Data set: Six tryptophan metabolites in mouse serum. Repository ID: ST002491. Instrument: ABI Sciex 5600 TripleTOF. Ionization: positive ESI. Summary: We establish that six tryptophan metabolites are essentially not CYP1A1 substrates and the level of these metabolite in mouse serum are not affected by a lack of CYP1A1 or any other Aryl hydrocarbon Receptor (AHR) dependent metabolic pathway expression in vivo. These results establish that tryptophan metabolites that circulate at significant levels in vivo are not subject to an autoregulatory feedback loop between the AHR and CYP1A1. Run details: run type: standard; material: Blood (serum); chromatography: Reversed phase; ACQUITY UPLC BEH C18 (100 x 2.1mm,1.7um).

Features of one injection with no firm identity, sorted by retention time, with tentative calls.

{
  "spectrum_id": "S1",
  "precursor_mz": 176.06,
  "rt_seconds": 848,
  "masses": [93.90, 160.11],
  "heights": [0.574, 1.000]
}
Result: Reads as inorganic or metal-containing ion. This scan alone may not settle the call. Estimated probability 0.78.

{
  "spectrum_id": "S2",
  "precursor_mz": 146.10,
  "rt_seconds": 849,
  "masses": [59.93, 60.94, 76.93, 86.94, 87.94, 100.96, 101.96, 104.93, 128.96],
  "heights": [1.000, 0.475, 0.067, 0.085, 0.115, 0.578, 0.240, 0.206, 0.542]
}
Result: Reads as inorganic or metal-containing ion. This scan alone may not settle the call. Estimated probability 0.78.

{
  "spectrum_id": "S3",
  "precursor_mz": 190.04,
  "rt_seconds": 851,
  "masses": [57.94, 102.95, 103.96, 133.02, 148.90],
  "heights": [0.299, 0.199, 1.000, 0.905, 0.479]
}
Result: Reads as inorganic or metal-containing ion. This scan alone may not settle the call. Estimated probability 0.78.
